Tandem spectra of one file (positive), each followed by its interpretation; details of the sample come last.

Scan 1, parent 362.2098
116.074 15
120.081 22 C8H10N+
166.087 17 C9H12NO2+
171.154 20
199.146 51 C10H19N2O2+
238.132 60
247.145 18 C14H19N2O2+
263.144 30
360.198 25
362.210 100 C19H28N3O4+ precursor
Result: Ion C19H28N3O4+, likely [M+H]+ of C19H27N3O4; structure open. A better scan would help confirm this. Estimated probability 0.91. RT 163 s.

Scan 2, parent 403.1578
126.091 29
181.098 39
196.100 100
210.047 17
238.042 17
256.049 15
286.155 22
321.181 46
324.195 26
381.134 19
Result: No annotation. RT 164 s.

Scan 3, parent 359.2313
86.098 39 C5H12N+
116.074 75
120.083 72 C8H10N+
200.141 63 C9H18N3O2+
228.138 59
229.122 46
232.119 64 C10H18NO5+
247.144 41
263.140 100
359.237 41
Result: Ion C16H31N4O5+, likely [M+H]+ of C16H30N4O5; structure open. A better scan would help confirm this. Estimated probability 0.90. RT 159 s.

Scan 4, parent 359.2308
86.097 60 C5H12N+
116.072 29 C5H10NO2+
120.082 100 C8H10N+
129.104 22 C6H13N2O+
170.064 18
200.142 33
228.134 33 C10H18N3O3+
229.129 21 C9H17N4O3+
247.141 26 C9H19N4O4+
359.230 68 C16H31N4O5+ precursor
Result: Ion C16H31N4O5+, likely [M+H]+ of C16H30N4O5; structure open. A better scan would help confirm this. Estimated probability 0.90. RT 157 s.

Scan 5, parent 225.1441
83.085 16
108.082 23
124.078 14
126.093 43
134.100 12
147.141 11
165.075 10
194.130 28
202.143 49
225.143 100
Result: Small ions: 147.141 C8H19O2+, 83.085 C6H11+. RT 169 s.

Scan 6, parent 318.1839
86.096 50 C5H12N+
129.104 30 C6H13N2O+
132.106 25
157.136 37 C8H17N2O+
185.128 100 C9H17N2O2+
188.073 40 C11H10NO2+
206.101 33
316.169 24
316.213 25
316.229 25
Result: [M+H]+ of C17H23N3O3; a weak lead is H-ile-trp-oh, CCC(C)C(N)C(=O)NC(Cc1c[nH]c2ccccc12)C(=O)O or something close to it. Likely class: Carboxylic acids and derivatives. A better scan would help confirm this. Estimated probability 0.55. RT 159 s.
Possible structures for C17H23N3O3 [M+H]+ (probability): H-ile-trp-oh, CCC(C)C(N)C(=O)NC(Cc1c[nH]c2ccccc12)C(=O)O: 0.22 | Leu-Trp, CC(C)CC(N)C(=O)NC(Cc1c[nH]c2ccccc12)C(=O)O: 0.09 | something else: 0.69

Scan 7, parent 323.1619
124.077 8 C7H10NO+
136.077 14 C8H10NO+
164.072 40 C9H10NO2+
165.075 4
182.083 100 C9H12NO3+
183.086 9
323.163 6 C16H23N2O5+ precursor
Result: Best ion formula, uncertain: C16H23N2O5+. Estimated probability 0.51. RT 166 s.

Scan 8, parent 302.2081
86.096 73 C5H12N+
120.083 18 C8H10N+
124.073 16
138.055 21 C7H8NO2+
143.119 100 C7H15N2O+
149.012 16
171.115 34 C8H15N2O2+
180.108 30
208.117 16
294.692 16
Result: Ion C14H28N3O4+, likely [M+H]+ of C14H27N3O4; structure open. A better scan would help confirm this. Estimated probability 0.93. RT 164 s.
Possible structures for C14H27N3O4 [M+H]+ (probability): Gly-Leu-Ile, CCC(C)C(NC(=O)C(CC(C)C)NC(=O)CN)C(=O)O: 0.06 | Gly-Leu-Leu, CC(C)CC(NC(=O)C(CC(C)C)NC(=O)CN)C(=O)O: 0.05 | CC(C)CC(N)C(=O)NCC(=O)NC(CC(C)C)C(=O)O: 0.04 | Gly-Ile-Leu, CCC(C)C(NC(=O)CN)C(=O)NC(CC(C)C)C(=O)O: 0.04 | Gly-Ile-Ile, CCC(C)C(NC(=O)C(NC(=O)CN)C(C)CC)C(=O)O: 0.04 | something else: 0.77

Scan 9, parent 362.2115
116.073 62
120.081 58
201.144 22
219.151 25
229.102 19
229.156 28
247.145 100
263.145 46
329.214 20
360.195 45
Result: Small ions: 116.073 C5H10NO2+. RT 152 s.

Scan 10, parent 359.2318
86.098 75 C5H12N+
120.082 81 C8H10N+
200.140 43 C9H18N3O2+
214.109 32 C10H16NO4+
215.142 30 C10H19N2O3+
228.136 70 C10H18N3O3+
232.120 31 C10H18NO5+
247.145 52 C14H19N2O2+
263.139 100
359.233 62 C16H31N4O5+ precursor
Result: Ion C16H31N4O5+, likely [M+H]+ of C16H30N4O5; structure open. A better scan would help confirm this. Estimated probability 0.90. RT 160 s.

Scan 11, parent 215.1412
109.066 13 C7H9O+
116.070 19 C5H10NO2+
137.101 13
154.124 81 C9H16NO+
172.134 100 C9H18NO2+
182.117 9
197.129 14 C10H17N2O2+
203.058 11
208.137 10
215.142 21 C10H19N2O3+ precursor
Result: Best ion formula, uncertain: C10H19N2O3+. Estimated probability 0.61. RT 155 s.

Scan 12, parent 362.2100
86.097 14 C5H12N+
116.072 20 C5H10NO2+
120.081 19 C8H10N+
169.135 10 C9H17N2O+
197.130 10 C10H17N2O2+
229.121 10 C10H17N2O4+
247.148 43 C14H19N2O2+
248.150 10
263.142 22 C14H19N2O3+
362.209 100 C19H28N3O4+ precursor
Result: Best ion formula, uncertain: C19H28N3O4+. Estimated probability 0.58. RT 157 s.
Possible structures for C19H27N3O4 [M+H]+ (probability): Val-Phe-Pro, CC(C)C(N)C(=O)NC(Cc1ccccc1)C(=O)N1CCCC1C(=O)O: 0.12 | CCCC(N)C(=O)NC(Cc1ccccc1)C(=O)N1CCCC1C(=O)O (in silico): 0.08 | Phe-Val-Pro, CC(C)C(NC(=O)C(N)Cc1ccccc1)C(=O)N1CCCC1C(=O)O: 0.07 | something else: 0.73

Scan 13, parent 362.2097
86.097 23 C5H12N+
116.071 35 C5H10NO2+
120.082 95 C8H10N+
121.086 16
201.144 25
247.148 85 C14H19N2O2+
248.150 32
263.142 30 C14H19N2O3+
360.225 14
362.210 100 C19H28N3O4+ precursor
Result: [M+H]+ of C19H27N3O4; a weak lead is Val-Phe-Pro, CC(C)C(N)C(=O)NC(Cc1ccccc1)C(=O)N1CCCC1C(=O)O or something close to it. Likely class: Carboxylic acids and derivatives. Estimated probability 0.51. RT 153 s.

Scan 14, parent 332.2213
86.095 52
122.101 26
151.077 26 C9H11O2+
157.096 30
173.130 100 C8H17N2O2+
185.165 24 C10H21N2O+
201.124 42 C9H17N2O3+
272.141 24
297.185 23 C15H25N2O4+
330.200 26
Result: Ion C15H30N3O5+, likely [M+H]+ of C15H29N3O5; structure open. A better scan would help confirm this. Estimated probability 0.87. RT 164 s.
Possible structures for C15H29N3O5 [M+H]+ (probability): Ile-Ser-Ile, CCC(C)C(N)C(=O)NC(CO)C(=O)NC(C(=O)O)C(C)CC: 0.09 | Leu-Ser-Leu, CC(C)CC(N)C(=O)NC(CO)C(=O)NC(CC(C)C)C(=O)O: 0.05 | Ile-Ser-Leu, CCC(C)C(N)C(=O)NC(CO)C(=O)NC(CC(C)C)C(=O)O: 0.04 | Leu-Ser-Ile, CCC(C)C(NC(=O)C(CO)NC(=O)C(N)CC(C)C)C(=O)O: 0.03 | something else: 0.79

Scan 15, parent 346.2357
86.097 73 C5H12N+
126.092 30 C7H12NO+
187.147 63 C9H19N2O2+
199.183 49 C11H23N2O+
215.139 100 C10H19N2O3+
227.177 99 C12H23N2O2+
233.152 36 C10H21N2O4+
329.215 50
344.255 49
346.238 81 C16H32N3O5+ precursor
Result: Ion C16H32N3O5+, likely [M+H]+ of C16H31N3O5; structure open. Likely class: Polypeptides. A better scan would help confirm this. Estimated probability 0.93. RT 158 s.

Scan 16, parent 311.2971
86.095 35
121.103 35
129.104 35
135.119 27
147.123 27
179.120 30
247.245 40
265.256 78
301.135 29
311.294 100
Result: Precursor loses C2H6O to 265.256. Small ions: 86.095 C5H12N+. Commonly read as 86.095 (leucine or isoleucine immonium), though other structures fit. RT 160 s.

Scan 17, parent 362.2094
86.097 11 C5H12N+
116.072 15 C5H10NO2+
120.082 55 C8H10N+
230.121 12 C14H16NO2+
247.145 57 C14H19N2O2+
248.147 11
263.142 33 C14H19N2O3+
345.185 11 C19H25N2O4+
360.191 21
362.209 100 C19H28N3O4+ precursor
Result: [M+H]+ of C19H27N3O4; a weak lead is Val-Phe-Pro, CC(C)C(N)C(=O)NC(Cc1ccccc1)C(=O)N1CCCC1C(=O)O or something close to it. Likely class: Carboxylic acids and derivatives. Estimated probability 0.51. RT 153 s.

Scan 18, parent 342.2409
86.098 45 C5H12N+
183.150 29 C10H19N2O+
199.150 15 C15H19+
211.147 32 C11H19N2O2+
212.146 10 C15H18N+
229.157 71 C11H21N2O3+
230.155 10 C15H20NO+
231.178 11 C16H23O+
305.155 12
342.241 100 C17H32N3O4+ precursor
Result: [M+H]+ of C17H31N3O4; probably diprotin A, CCC(C)C(N)C(=O)N1CCCC1C(=O)NC(C(=O)O)C(C)CC or a near isomer. Estimated probability 0.71. RT 159 s.
Possible structures for C17H31N3O4 [M+H]+ (probability): diprotin A, CCC(C)C(N)C(=O)N1CCCC1C(=O)NC(C(=O)O)C(C)CC: 0.22 | Leu-Pro-Ile, CCC(C)C(NC(=O)C1CCCN1C(=O)C(N)CC(C)C)C(=O)O: 0.05 | Ile-Pro-Leu, CCC(C)C(N)C(=O)N1CCCC1C(=O)NC(CC(C)C)C(=O)O: 0.04 | something else: 0.69

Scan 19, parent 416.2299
115.039 3 C5H7O3+
116.071 3 C5H10NO2+
120.084 3
123.117 5 C9H15+
159.066 3 C7H11O4+
202.108 23 C9H16NO4+
216.125 23 C10H18NO4+
387.141 3
413.671 3
416.229 100 C20H34NO8+ precursor
Result: Ion C20H34NO8+, likely [M+H]+ of C20H33NO8; structure open. A better scan would help confirm this. Estimated probability 0.85. RT 152 s.
Possible structures for C20H33NO8 [M+H]+ (probability): COC(=O)CCC(=O)OCCN1C(C)(C)CC(OC(=O)CCC(=O)O)CC1(C)C (in silico): 0.14 | something else: 0.86

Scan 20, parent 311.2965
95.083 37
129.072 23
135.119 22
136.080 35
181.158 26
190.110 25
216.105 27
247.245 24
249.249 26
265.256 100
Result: Precursor loses C2H6O to 265.256. RT 159 s.

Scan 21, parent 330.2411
86.096 17 C5H12N+
116.070 15 C5H10NO2+
171.150 66 C9H19N2O+
173.129 76 C8H17N2O2+
199.145 100 C10H19N2O2+
201.128 41 C14H17O+
231.170 15 C11H23N2O3+
328.164 18
328.224 30
330.239 21 C16H32N3O4+ precursor
Result: Ion C16H32N3O4+, likely [M+H]+ of C16H31N3O4; structure open. A better scan would help confirm this. Estimated probability 0.87. RT 153 s.
Possible structures for C16H31N3O4 [M+H]+ (probability): Ile-Val-Val, CCC(C)C(N)C(=O)NC(C(=O)NC(C(=O)O)C(C)C)C(C)C: 0.07 | Leu-Val-Val, CC(C)CC(N)C(=O)NC(C(=O)NC(C(=O)O)C(C)C)C(C)C: 0.05 | something else: 0.88

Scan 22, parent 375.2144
132.103 23 C6H14NO2+
140.108 26 C8H14NO+
200.131 48 C10H18NO3+
215.140 26 C10H19N2O3+
232.124 16
239.179 34 C13H23N2O2+
246.137 79 C11H20NO5+
373.198 17
373.237 22
375.217 100 C17H31N2O7+ precursor
Result: Best ion formula, uncertain: C17H31N2O7+. A better scan would help confirm this. Estimated probability 0.82. RT 153 s.

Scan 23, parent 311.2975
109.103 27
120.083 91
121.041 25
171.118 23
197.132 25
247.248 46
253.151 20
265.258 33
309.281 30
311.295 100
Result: Precursor loses C2H6O to 265.258. Small ions: 109.103 C8H13+. RT 169 s.

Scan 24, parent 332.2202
86.098 30 C5H12N+
128.109 16 C7H14NO+
173.132 100
199.146 24 C10H19N2O2+
201.126 46 C9H17N2O3+
213.164 12 C11H21N2O2+
231.172 14 C11H23N2O3+
254.094 10
330.232 20
332.223 12 C15H30N3O5+ precursor
Result: Ion C15H30N3O5+, likely [M+H]+ of C15H29N3O5; structure open. A better scan would help confirm this. Estimated probability 0.90. RT 154 s.

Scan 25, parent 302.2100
86.097 57 C5H12N+
132.106 21
143.119 100 C7H15N2O+
144.125 31
171.115 97 C8H15N2O2+
180.104 29
199.124 20 C13H15N2+
251.176 17
300.201 18
302.210 48 C14H28N3O4+ precursor
Result: Ion C14H28N3O4+, likely [M+H]+ of C14H27N3O4; structure open. A better scan would help confirm this. Estimated probability 0.92. RT 163 s.
Possible structures for C14H27N3O4 [M+H]+ (probability): Gly-Leu-Ile, CCC(C)C(NC(=O)C(CC(C)C)NC(=O)CN)C(=O)O: 0.06 | Gly-Leu-Leu, CC(C)CC(NC(=O)C(CC(C)C)NC(=O)CN)C(=O)O: 0.05 | CC(C)CC(N)C(=O)NCC(=O)NC(CC(C)C)C(=O)O: 0.04 | Gly-Ile-Leu, CCC(C)C(NC(=O)CN)C(=O)NC(CC(C)C)C(=O)O: 0.04 | Gly-Ile-Ile, CCC(C)C(NC(=O)C(NC(=O)CN)C(C)CC)C(=O)O: 0.04 | something else: 0.77

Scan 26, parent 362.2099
120.082 34 C8H10N+
152.070 29 C8H10NO2+
166.088 46 C9H12NO2+
194.083 100 C10H12NO3+
199.149 33 C15H19+
201.126 18 C9H17N2O3+
238.132 60
247.143 23 C14H19N2O2+
317.155 17 C17H21N2O4+
362.212 94 C19H28N3O4+ precursor
Result: Ion C19H28N3O4+, likely [M+H]+ of C19H27N3O4; structure open. A better scan would help confirm this. Estimated probability 0.91. RT 166 s.

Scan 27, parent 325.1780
124.077 6 C7H10NO+
126.093 6 C7H12NO+
136.077 15 C8H10NO+
164.073 42 C9H10NO2+
165.077 3
182.083 100 C9H12NO3+
183.086 10
325.179 4 C16H25N2O5+ precursor
Result: Best ion formula, uncertain: C16H25N2O5+. This ion alone may not settle the call. Estimated probability 0.67. RT 164 s.

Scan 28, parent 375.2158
86.096 62 C5H12N+
116.071 19 C5H10NO2+
132.105 37 C6H14NO2+
140.107 100 C8H14NO+
215.142 55
242.150 28
243.137 53
246.138 21 C11H20NO5+
373.244 28
375.213 83 C17H31N2O7+ precursor
Result: Best ion formula, uncertain: C17H31N2O7+. A better scan would help confirm this. Estimated probability 0.79. RT 159 s.

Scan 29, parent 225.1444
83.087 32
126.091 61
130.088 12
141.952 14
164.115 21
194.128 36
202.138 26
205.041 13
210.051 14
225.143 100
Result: Small ions: 83.087 C6H11+. RT 168 s.

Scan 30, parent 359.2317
86.096 39 C5H12N+
116.071 61 C5H10NO2+
120.081 100 C8H10N+
201.143 46
213.127 35
228.139 63
245.107 34
247.147 87 C14H19N2O2+
263.144 51 C14H19N2O3+
359.230 40 C16H31N4O5+ precursor
Result: Ion C16H31N4O5+, likely [M+H]+ of C16H30N4O5; structure open. A better scan would help confirm this. Estimated probability 0.90. RT 156 s.

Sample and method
Source: Mus musculus
Mass spectrometer: maXis
Study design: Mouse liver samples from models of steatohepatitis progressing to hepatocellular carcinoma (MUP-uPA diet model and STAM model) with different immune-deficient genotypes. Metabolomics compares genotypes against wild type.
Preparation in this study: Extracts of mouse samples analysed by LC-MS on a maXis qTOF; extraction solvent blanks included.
Model: MUP-uPA
Genotype: Cd8a knockout
Data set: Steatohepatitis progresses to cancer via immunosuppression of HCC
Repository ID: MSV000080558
